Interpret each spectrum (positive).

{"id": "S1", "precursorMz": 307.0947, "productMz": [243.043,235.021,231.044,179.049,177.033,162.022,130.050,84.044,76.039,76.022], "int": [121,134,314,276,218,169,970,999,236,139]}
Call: By mass alone: 130.050 C5H8NO3+, 84.044 C4H6NO+, 76.039 C2H6NO2+. Possible markers: 84.044 (glutamate or glutamine fragment). No formula scored well. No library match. Elutes at 87 s.

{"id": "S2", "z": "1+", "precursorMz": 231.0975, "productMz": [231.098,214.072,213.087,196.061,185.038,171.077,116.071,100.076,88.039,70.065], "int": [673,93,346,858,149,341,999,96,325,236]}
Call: [M+H]+ of C9H14N2O5; probably Aspartyl-proline, NC(CC(=O)O)C(=O)N1CCCC1C(=O)O or a near isomer. Class: Carboxylic acids and derivatives. Confidence 0.71. Elutes at 87 s.
Fragment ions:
- m/z 231.098 C9H15N2O5+ precursor
- m/z 214.072 C9H12NO5+ (loss of NH3)
- m/z 213.087 C9H13N2O4+ (loss of H2O)
- m/z 196.061 C9H10NO4+ (loss of H2O + NH3)
- m/z 171.077 C7H11N2O3+ (loss of C2H4O2)
- m/z 116.071 C5H10NO2+
- m/z 100.076 C5H10NO+
- m/z 88.039 C3H6NO2+
- m/z 70.065 C4H8N+
Candidates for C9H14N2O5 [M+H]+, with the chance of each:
- 71% Aspartyl-proline, NC(CC(=O)O)C(=O)N1CCCC1C(=O)O
- 29% something else

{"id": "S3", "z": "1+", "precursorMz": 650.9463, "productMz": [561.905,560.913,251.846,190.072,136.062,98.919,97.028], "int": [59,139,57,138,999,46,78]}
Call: By mass alone: 136.062 C5H6N5+, 97.028 C5H5O2+. Possible markers: 136.062 (protonated adenine). No formula scored well. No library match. Elutes at 84 s.

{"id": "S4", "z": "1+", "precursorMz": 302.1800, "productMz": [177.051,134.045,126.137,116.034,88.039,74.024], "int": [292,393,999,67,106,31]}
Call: By mass alone: 116.034 C4H6NO3+, 88.039 C3H6NO2+. No formula scored well. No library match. Elutes at 72 s.

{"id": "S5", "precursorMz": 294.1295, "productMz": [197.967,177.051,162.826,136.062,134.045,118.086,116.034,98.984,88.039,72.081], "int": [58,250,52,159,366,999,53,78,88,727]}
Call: By mass alone: 136.062 C5H6N5+, 118.086 C5H12NO2+, 116.034 C4H6NO3+, 88.039 C3H6NO2+, 72.081 C4H10N+. Possible markers: 136.062 (protonated adenine). No formula scored well. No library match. Elutes at 74 s.

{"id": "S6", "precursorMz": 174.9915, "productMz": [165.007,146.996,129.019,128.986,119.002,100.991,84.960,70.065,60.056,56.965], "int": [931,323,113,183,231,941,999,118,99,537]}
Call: Likely calcium adduct ion: CaC4H7O5+. Confidence 0.93. Elutes at 79 s.

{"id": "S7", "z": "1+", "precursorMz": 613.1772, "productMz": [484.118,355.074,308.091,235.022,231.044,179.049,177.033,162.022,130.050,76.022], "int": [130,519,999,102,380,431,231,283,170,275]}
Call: By mass alone: 130.050 C5H8NO3+. No formula scored well. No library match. Elutes at 74 s.

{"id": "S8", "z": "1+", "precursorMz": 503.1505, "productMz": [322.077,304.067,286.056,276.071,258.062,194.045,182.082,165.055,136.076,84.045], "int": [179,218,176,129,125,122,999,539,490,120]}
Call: Ion formula probably C20H27N2O13+. Confidence 0.58. Elutes at 87 s.
Fragment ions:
- m/z 322.077 C11H16NO10+
- m/z 304.067 C11H14NO9+
- m/z 286.056 C11H12NO8+
- m/z 276.071 C10H14NO8+
- m/z 258.062 C10H12NO7+
- m/z 194.045 C9H8NO4+
- m/z 182.082 C9H12NO3+
- m/z 165.055 C9H9O3+
- m/z 136.076 C8H10NO+
- m/z 84.045 C4H6NO+
Candidates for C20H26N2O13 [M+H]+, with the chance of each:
- 13% O=C(O)CCC(NC(=O)C(O)C(O)C(O)C(O)C(=O)O)C(=O)NC(Cc1ccc(O)cc1)C(=O)O (in silico)
- 87% something else

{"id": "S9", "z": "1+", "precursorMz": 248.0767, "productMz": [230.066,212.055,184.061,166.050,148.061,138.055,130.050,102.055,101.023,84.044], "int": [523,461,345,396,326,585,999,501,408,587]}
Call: Tentatively N(2)-Succinylglutamate, O=C(O)CCC(=O)NC(CCC(=O)O)C(=O)O (C9H13NO7, [M+H]+). Class: Carboxylic acids and derivatives. Confidence 0.63. Elutes at 92 s.
Fragment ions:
- m/z 230.066 C9H12NO6+ (loss of H2O)
- m/z 212.055 C9H10NO5+ (loss of 2 H2O)
- m/z 184.061 C8H10NO4+ (loss of CH2O2 + H2O)
- m/z 166.050 C8H8NO3+ (loss of CH6O4)
- m/z 148.061 C5H10NO4+
- m/z 138.055 C7H8NO2+
- m/z 130.050 C5H8NO3+
- m/z 102.055 C4H8NO2+
- m/z 101.023 C4H5O3+
- m/z 84.044 C4H6NO+
Candidates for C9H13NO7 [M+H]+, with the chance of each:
- 63% N(2)-Succinylglutamate, O=C(O)CCC(=O)NC(CCC(=O)O)C(=O)O
- 37% something else

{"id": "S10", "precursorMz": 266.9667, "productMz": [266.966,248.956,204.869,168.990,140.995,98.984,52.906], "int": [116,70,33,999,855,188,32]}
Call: Likely 2,3-Bisphosphoglyceric acid, O=C(O)C(COP(=O)(O)O)OP(=O)(O)O (C3H8O10P2, [M+H]+). Class: Organic phosphonic acids and derivatives. Confidence 0.76. Elutes at 80 s.
Fragment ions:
- m/z 266.966 C3H9O10P2+ precursor
- m/z 248.956 C3H7O9P2+ (loss of H2O)
- m/z 168.990 C3H6O6P+ (loss of H3PO4)
- m/z 140.995 C2H6O5P+
- m/z 98.984 H4O4P+
Candidates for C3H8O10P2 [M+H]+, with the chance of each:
- 76% 2,3-Bisphosphoglyceric acid, O=C(O)C(COP(=O)(O)O)OP(=O)(O)O
- 9% 1,3-Bisphosphoglyceric acid, O=C(OP(=O)(O)O)C(O)COP(=O)(O)O
- 3% (1,2-dihydroxy-3-oxo-3-phosphonooxypropyl)phosphonic acid, O=C(OP(=O)(O)O)C(O)C(O)P(=O)(O)O
- 12% something else

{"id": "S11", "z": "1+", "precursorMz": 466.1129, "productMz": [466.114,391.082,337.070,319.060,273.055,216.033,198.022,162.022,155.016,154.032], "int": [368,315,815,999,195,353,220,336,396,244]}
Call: C16H24N3O11S+; most likely C16H23N3O11S as [M+H]+. No structure assigned. Class: Carboxylic acids and derivatives. Confidence 0.84. Elutes at 91 s.
Fragment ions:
- m/z 466.114 C16H24N3O11S+ precursor
- m/z 391.082 C14H19N2O9S+ (loss of C2H5NO2)
- m/z 337.070 C11H17N2O8S+
- m/z 319.060 C11H15N2O7S+
- m/z 273.055 C10H13N2O5S+
- m/z 216.033 C8H10NO4S+
- m/z 198.022 C8H8NO3S+
- m/z 162.022 C5H8NO3S+
- m/z 155.016 C7H7O2S+
- m/z 154.032 C7H8NOS+

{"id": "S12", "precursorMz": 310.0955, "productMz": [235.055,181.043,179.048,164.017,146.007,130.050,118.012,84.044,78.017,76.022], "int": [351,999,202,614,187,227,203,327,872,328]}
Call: By mass alone: 130.050 C5H8NO3+, 84.044 C4H6NO+. Possible markers: 84.044 (glutamate or glutamine fragment). No formula scored well. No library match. Elutes at 86 s.

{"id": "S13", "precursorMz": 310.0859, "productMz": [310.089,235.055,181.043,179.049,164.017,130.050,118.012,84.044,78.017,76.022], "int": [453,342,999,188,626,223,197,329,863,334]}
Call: Mass differences fit C2H5NO2 to 235.055, C5H7NO3 to 181.043. By mass alone: 130.050 C5H8NO3+, 84.044 C4H6NO+. Possible markers: 84.044 (glutamate or glutamine fragment). No formula scored well. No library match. Elutes at 85 s.

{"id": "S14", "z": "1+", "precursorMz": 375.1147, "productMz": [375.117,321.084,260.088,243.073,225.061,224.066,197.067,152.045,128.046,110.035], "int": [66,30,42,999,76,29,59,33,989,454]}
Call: Likely Nc1c(C(=O)NC(CC(=O)O)C(=O)O)ncn1C1OC(CO)C(O)C1O (C13H18N4O9, [M+H]+). Class: Purine nucleosides. Confidence 0.74. Elutes at 90 s.
Fragment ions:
- m/z 375.117 C13H19N4O9+ precursor
- m/z 260.088 C9H14N3O6+
- m/z 243.073 C8H11N4O5+
- m/z 197.067 C7H9N4O3+
- m/z 128.046 C4H6N3O2+
- m/z 110.035 C4H4N3O+
Candidates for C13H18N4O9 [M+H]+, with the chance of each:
- 74% Nc1c(C(=O)NC(CC(=O)O)C(=O)O)ncn1C1OC(CO)C(O)C1O
- 26% something else

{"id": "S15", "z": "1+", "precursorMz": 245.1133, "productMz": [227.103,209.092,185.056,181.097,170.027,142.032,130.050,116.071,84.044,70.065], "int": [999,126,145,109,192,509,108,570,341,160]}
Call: [M+H]+ of C10H16N2O5; a weak lead is Glu-Pro, NC(CCC(=O)O)C(=O)N1CCCC1C(=O)O or something close to it. Class: Carboxylic acids and derivatives. Confidence 0.65. Elutes at 87 s.
Fragment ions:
- m/z 227.103 C10H15N2O4+ (loss of H2O)
- m/z 209.092 C10H13N2O3+ (loss of 2 H2O)
- m/z 185.056 C7H9N2O4+ (loss of C3H8O)
- m/z 181.097 C9H13N2O2+ (loss of CH2O2 + H2O)
- m/z 130.050 C5H8NO3+
- m/z 116.071 C5H10NO2+
- m/z 84.044 C4H6NO+
- m/z 70.065 C4H8N+
Candidates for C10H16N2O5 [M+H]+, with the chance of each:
- 65% Glu-Pro, NC(CCC(=O)O)C(=O)N1CCCC1C(=O)O
- 35% something else

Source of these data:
Instrument: Q Exactive HF
Preparation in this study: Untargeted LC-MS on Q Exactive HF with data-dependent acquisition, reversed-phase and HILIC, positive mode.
Study design: Study of how the MYC co-factor Host Cell Factor-1 contributes to MYC-driven gene expression in a B cell lymphoma model using loss and gain of function.
Run type: pooled QC
Method: reversed-phase LC, positive mode, DDA
Dataset: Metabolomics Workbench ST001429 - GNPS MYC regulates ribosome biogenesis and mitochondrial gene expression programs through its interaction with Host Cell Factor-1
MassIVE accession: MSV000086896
